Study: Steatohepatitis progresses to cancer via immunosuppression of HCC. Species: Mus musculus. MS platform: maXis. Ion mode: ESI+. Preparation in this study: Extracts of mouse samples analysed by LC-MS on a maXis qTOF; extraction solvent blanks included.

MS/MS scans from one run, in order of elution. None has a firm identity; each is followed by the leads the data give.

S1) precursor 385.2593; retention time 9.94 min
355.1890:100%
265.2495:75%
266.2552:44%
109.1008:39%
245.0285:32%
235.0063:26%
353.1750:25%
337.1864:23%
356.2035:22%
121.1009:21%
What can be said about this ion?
By mass alone: 121.1009 C9H13+. No formula scored well. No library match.

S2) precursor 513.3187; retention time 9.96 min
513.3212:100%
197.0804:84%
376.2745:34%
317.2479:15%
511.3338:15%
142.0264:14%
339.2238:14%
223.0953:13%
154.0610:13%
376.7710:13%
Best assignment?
Best ion formula, uncertain: C29H46NaO6+. A better scan would help confirm this.
Annotated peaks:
  197.0804 = C10H13O4+
  317.2479 = C21H33O2+ loss of C8H13NaO4
  513.3212 = C29H46NaO6+ (precursor)

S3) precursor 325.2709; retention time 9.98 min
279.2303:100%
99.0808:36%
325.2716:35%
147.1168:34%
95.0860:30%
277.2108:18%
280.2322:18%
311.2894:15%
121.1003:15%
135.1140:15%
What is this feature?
The ion is C20H37O3+. A better scan would help confirm this.
Annotated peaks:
  95.0860 = C7H11+
  99.0808 = C6H11O+
  121.1003 = C9H13+
  147.1168 = C11H15+ loss of C9H22O3
  279.2303 = C18H31O2+ loss of C2H6O
  325.2716 = C20H37O3+ (precursor)

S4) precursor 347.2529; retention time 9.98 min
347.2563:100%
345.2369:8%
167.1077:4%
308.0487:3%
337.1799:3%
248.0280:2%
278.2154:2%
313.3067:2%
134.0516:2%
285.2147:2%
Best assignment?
Best ion formula, uncertain: C20H36NaO3+. A better scan would help confirm this.

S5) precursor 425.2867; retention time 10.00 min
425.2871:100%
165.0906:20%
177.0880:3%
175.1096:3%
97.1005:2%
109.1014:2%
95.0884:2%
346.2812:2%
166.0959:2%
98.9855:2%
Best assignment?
By mass alone: 109.1014 C8H13+, 97.1005 C7H13+. No formula scored well. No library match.

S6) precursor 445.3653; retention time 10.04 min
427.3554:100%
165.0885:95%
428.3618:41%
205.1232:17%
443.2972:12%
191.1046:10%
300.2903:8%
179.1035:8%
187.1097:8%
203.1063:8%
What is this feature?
Best ion formula, uncertain: C29H49O3+.
Annotated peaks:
  187.1097 = C13H15O+
  191.1046 = C12H15O2+
  203.1063 = C13H15O2+
  205.1232 = C13H17O2+
  427.3554 = C29H47O2+ loss of H2O

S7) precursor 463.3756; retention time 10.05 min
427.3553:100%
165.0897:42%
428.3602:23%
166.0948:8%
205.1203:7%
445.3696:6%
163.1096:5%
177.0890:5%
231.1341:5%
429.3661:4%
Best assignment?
Tentatively Cc1c(C)c2c(c(C)c1O)CCC(C)(CCCC(C)CCCC(C)(O)CCCC(C)(C)O)O2 or a related isomer (C29H50O4, [M+H]+). Class: Prenol lipids.
Annotated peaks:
  163.1096 = C11H15O+
  165.0897 = C10H13O2+
  177.0890 = C11H13O2+
  205.1203 = C13H17O2+
  427.3553 = C29H47O2+ loss of 2 H2O
  445.3696 = C29H49O3+ loss of H2O
Ranked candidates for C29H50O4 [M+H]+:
  Cc1c(C)c2c(c(C)c1O)CCC(C)(CCCC(C)CCCC(C)(O)CCCC(C)(C)O)O2: 37%
  CC1=C(C)C(=O)C(CCC(C)(O)CCCC(C)CCCC(C)CCCC(C)(C)O)=C(C)C1=O: 10%
  Cc1c(C)c2c(c(C)c1O)CCC(C)(CCCC(C)CC(O)CC(C)CCCC(C)(C)O)O2: 9%
  Cc1c(C)c2c(c(C)c1O)CC(O)C(C)(CCCC(C)CCCC(C)CCCC(C)CO)O2 (in silico): 4%
  not listed: 40%

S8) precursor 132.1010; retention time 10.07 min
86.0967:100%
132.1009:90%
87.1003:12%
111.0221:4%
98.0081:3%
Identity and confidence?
Tentatively Leucine, CC(C)CC(N)C(=O)O or a related isomer (C6H13NO2, [M+H]+).
Annotated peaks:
  86.0967 = C5H12N+ loss of CH2O2
  132.1009 = C6H14NO2+ (precursor)
Ranked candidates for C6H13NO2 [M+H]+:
  Leucine, CC(C)CC(N)C(=O)O: 64%
  Isoleucine, CCC(C)C(N)C(=O)O: 6%
  not listed: 30%

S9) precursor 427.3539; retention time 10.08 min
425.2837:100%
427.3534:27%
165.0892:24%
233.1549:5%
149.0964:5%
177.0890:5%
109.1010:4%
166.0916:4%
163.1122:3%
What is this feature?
Best ion formula, uncertain: C29H47O2+. Much of the strong signal is not assigned to this ion.

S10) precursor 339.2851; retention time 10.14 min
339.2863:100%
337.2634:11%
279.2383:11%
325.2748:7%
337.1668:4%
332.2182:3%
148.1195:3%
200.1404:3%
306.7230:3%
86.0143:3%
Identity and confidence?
Best ion formula, uncertain: C21H39O3+. A better scan would help confirm this.

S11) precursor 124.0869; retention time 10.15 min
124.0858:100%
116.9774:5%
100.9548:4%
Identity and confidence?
The ion is C6H10N3+.

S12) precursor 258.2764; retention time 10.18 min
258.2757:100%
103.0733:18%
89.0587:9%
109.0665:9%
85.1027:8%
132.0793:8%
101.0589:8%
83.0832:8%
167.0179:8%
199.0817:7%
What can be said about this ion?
Best ion formula, uncertain: C16H36NO+. A better scan would help confirm this.

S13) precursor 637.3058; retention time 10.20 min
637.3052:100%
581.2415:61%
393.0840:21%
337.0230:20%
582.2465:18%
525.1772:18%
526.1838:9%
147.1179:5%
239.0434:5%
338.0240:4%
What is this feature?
Best ion formula, uncertain: C33H51O8P2+.
Annotated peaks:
  147.1179 = C11H15+
  239.0434 = C4H17O7P2+
  393.0840 = C15H23O8P2+
  525.1772 = C25H35O8P2+ loss of C8H16
  581.2415 = C29H43O8P2+ loss of C4H8
  637.3052 = C33H51O8P2+ (precursor)
Ranked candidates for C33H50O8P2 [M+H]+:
  CC(C)(C)c1ccc(OP2(=O)OCC3(CO2)COP(=O)(Oc2ccc(C(C)(C)C)cc2C(C)(C)C)OC3)c(C(C)(C)C)c1: 47%
  not listed: 53%

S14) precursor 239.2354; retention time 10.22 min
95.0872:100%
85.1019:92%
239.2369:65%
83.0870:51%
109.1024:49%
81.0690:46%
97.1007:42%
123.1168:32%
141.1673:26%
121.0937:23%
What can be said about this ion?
The ion is C16H31O+. A better scan would help confirm this.

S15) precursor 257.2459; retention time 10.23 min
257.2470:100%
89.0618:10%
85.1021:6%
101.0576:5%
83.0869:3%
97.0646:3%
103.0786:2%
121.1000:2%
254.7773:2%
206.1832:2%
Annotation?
C16H33O2+; most likely C16H32O2 as [M+H]+. No structure assigned.

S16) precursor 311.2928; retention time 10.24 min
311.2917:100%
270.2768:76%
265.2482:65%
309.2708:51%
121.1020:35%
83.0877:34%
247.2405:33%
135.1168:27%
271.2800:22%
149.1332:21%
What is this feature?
The ion is C20H39O2+.

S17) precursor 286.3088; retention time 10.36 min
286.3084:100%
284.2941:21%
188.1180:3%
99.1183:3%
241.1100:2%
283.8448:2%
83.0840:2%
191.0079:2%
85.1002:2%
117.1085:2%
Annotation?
Best ion formula, uncertain: C18H40NO+.

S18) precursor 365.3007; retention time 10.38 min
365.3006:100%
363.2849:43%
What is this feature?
The ion is C21H42NaO3+. This ion alone may not settle the call.

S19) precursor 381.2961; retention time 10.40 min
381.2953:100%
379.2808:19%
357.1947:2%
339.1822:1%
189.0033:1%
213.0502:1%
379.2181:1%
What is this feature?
The ion is C21H42NaO4+. This ion alone may not settle the call.

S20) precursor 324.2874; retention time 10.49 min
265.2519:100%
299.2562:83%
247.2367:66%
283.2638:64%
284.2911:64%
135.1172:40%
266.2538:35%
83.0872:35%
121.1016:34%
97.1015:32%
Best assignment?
The ion is C20H38NO2+. A better scan would help confirm this.
Annotated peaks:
  97.1015 = C7H13+
  121.1016 = C9H13+
  135.1172 = C10H15+ loss of C10H23NO2
  265.2519 = C18H33O+ loss of C2H5NO
  283.2638 = C18H35O2+ loss of C2H3N

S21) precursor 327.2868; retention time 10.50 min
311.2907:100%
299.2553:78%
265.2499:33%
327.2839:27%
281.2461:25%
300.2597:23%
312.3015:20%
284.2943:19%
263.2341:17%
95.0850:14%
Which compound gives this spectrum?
The ion is C20H39O3+.

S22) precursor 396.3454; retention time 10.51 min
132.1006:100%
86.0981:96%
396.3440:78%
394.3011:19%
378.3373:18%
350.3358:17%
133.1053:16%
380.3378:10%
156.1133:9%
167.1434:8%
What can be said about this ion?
The ion is C24H46NO3+. A better scan would help confirm this.

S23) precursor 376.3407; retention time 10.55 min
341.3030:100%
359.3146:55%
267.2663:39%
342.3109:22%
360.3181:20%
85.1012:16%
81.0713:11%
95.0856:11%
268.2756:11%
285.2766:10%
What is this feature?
Probably MG 18:0, C21H42O4, as [M+NH4]+.
Annotated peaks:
  81.0713 = C6H9+
  85.1012 = C6H13+
  95.0856 = C7H11+
  267.2663 = C18H35O+ loss of C3H11NO3
  285.2766 = C18H37O2+ loss of C3H9NO2
  341.3030 = C21H41O3+ loss of H2O + NH3
  359.3146 = C21H43O4+ loss of NH3

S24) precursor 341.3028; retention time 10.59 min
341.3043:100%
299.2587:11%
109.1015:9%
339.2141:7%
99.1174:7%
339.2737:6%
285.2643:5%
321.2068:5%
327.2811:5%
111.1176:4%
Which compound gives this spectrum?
Mass differences fit C3H6 to 299.2587. By mass alone: 111.1176 C8H15+, 109.1015 C8H13+, 99.1174 C7H15+. No formula scored well. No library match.

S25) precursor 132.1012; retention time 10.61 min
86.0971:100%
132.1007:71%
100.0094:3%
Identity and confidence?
C6H14NO2+; most likely C6H13NO2 as [M+H]+. No structure assigned. A better scan would help confirm this.
Annotated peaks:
  86.0971 = C5H12N+ loss of CH2O2
  132.1007 = C6H14NO2+ (precursor)
Ranked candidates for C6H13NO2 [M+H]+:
  Leucine, CC(C)CC(N)C(=O)O: 45%
  Isoleucine, CCC(C)C(N)C(=O)O: 7%
  not listed: 48%

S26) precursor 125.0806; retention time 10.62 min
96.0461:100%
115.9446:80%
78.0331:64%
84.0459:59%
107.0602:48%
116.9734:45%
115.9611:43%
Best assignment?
Best ion formula, uncertain: C5H9N4+. A better scan would help confirm this.

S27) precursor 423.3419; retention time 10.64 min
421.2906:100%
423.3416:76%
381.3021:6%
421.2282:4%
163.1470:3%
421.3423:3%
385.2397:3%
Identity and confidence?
The ion is C24H48NaO4+. This ion alone may not settle the call. Much of the strong signal is not assigned to this ion.

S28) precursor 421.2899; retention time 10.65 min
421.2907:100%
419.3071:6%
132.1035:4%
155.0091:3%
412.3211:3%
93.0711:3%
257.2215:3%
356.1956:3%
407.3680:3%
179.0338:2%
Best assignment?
By mass alone: 93.0711 C7H9+. No formula scored well. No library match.

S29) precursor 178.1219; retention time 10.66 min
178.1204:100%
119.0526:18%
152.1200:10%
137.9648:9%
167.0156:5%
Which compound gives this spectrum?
The ion is C11H16NO+. A better scan would help confirm this.

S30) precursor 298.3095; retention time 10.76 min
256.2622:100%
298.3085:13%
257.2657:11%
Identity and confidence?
C19H40NO+; most likely C19H39NO as [M+H]+. No structure assigned.
Annotated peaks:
  256.2622 = C16H34NO+ loss of C3H6
  298.3085 = C19H40NO+ (precursor)

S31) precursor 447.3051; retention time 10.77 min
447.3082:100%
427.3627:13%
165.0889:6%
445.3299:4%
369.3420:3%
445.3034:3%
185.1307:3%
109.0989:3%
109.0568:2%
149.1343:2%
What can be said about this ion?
Best ion formula, uncertain: C27H43O5+. A better scan would help confirm this.

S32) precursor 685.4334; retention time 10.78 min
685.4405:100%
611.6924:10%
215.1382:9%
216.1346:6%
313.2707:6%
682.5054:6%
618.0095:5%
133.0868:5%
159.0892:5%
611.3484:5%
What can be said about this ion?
The ion is C42H63NaO4P+. This ion alone may not settle the call.

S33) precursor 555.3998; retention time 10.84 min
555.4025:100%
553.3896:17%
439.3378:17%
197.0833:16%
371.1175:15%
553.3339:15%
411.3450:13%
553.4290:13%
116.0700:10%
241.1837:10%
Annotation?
Best ion formula, uncertain: C35H55O5+. A better scan would help confirm this.

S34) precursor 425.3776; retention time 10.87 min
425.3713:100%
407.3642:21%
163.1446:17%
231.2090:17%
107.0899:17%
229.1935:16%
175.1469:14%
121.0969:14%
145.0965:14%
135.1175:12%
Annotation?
By mass alone: 135.1175 C10H15+. No formula scored well. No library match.
